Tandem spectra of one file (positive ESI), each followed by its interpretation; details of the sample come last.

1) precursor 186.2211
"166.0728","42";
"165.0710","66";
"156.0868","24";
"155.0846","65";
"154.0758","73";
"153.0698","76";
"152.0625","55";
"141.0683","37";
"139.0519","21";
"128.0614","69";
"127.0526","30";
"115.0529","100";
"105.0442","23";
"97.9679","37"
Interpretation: Best ion formula, uncertain: C12H28N+. Some main peaks are unassigned, so the spectrum may be mixed. Eluted at 495 s.

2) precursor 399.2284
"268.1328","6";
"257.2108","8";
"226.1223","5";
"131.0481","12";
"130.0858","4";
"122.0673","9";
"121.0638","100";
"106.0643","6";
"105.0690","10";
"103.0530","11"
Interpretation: Ranked ion formulas (unconfirmed): C20H35N2O4S+, score 0.27. Eluted at 498 s.

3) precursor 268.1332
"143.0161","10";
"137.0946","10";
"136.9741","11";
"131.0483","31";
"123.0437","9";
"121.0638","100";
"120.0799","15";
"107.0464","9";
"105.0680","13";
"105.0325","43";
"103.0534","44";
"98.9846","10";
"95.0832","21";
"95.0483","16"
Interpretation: Best ion formula, uncertain: C17H18NO2+. Estimated probability 0.59. Eluted at 525 s.
Fragment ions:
- 95.0483 C6H7O+
- 95.0832 C7H11+
- 103.0534 C8H7+
- 105.0325 C7H5O+
- 105.0680 C8H9+
- 120.0799 C8H10N+
- 121.0638 C8H9O+
- 123.0437 C7H7O2+
- 131.0483 C9H7O+
- 137.0946 C9H13O+
Structure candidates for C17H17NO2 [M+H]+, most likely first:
- N-trans-cinnamoyltyramine, O=C(C=Cc1ccccc1)NCCc1ccc(O)cc1 21%
- other 79%

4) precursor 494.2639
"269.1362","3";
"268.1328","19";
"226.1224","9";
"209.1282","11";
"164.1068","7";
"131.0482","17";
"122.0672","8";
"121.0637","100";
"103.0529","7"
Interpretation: Best ion formula, uncertain: C28H36N3O5+. Estimated probability 0.81. Eluted at 526 s.
Fragment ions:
- 103.0529 C8H7+
- 121.0637 C8H9O+
- 131.0482 C9H7O+
- 164.1068 C10H14NO+
- 209.1282 C11H17N2O2+
- 226.1224 C15H16NO+
- 268.1328 C17H18NO2+

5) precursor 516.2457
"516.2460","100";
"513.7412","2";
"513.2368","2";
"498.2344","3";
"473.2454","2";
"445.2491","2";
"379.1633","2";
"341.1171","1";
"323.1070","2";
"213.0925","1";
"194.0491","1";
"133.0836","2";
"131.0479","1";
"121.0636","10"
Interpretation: C28H35N3NaO5+; most likely C28H35N3O5 as [M+Na]+. No structure assigned. Another ion of the same compound would help confirm this. Estimated probability 0.74. Eluted at 528 s.
Fragment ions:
- 121.0636 C8H9O+
- 445.2491 C28H33N2O3+ (loss of H2NNaO2)
- 498.2344 C28H33N3NaO4+ (loss of H2O)

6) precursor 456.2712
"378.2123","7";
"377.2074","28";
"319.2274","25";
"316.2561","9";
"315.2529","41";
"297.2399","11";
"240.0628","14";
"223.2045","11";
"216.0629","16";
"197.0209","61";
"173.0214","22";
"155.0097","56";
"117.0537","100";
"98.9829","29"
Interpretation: Tentatively the lipid LPE 15:0;O (C20H42NO8P, [M+H]+). Estimated probability 0.78. Eluted at 537 s.
Fragment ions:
- 98.9829 H4O4P+
- 117.0537 C5H9O3+
- 155.0097 C3H8O5P+
- 223.2045 C15H27O+
- 297.2399 C18H33O3+
- 315.2529 C18H35O4+
- 377.2074 C18H34O6P+ (loss of C2H9NO2)

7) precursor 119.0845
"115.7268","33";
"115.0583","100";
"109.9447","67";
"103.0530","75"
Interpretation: Best ion formula, uncertain: C9H11+. Some main peaks are unassigned, so the spectrum may be mixed. Eluted at 543 s.

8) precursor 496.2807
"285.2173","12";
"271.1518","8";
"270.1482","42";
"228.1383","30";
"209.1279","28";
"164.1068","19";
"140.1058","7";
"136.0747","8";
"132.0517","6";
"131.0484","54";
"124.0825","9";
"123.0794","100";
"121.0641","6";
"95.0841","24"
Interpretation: Best ion formula, uncertain: C28H38N3O5+. Estimated probability 0.58. Eluted at 547 s.
Fragment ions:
- 95.0841 C7H11+
- 121.0641 C8H9O+
- 123.0794 C8H11O+
- 131.0484 C9H7O+
- 136.0747 C8H10NO+
- 140.1058 C8H14NO+
- 164.1068 C10H14NO+
- 209.1279 C11H17N2O2+
- 228.1383 C15H18NO+
- 270.1482 C17H20NO2+

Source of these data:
Species: Photorhabdus or Xenorhabdus
MS platform: impact
Preparation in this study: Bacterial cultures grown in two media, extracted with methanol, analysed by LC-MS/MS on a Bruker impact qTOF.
Material: bacterial culture extract
Extract: methanol
Method: Bruker impact qTOF LC-MS/MS
Title: PhotoXeno Thai screen
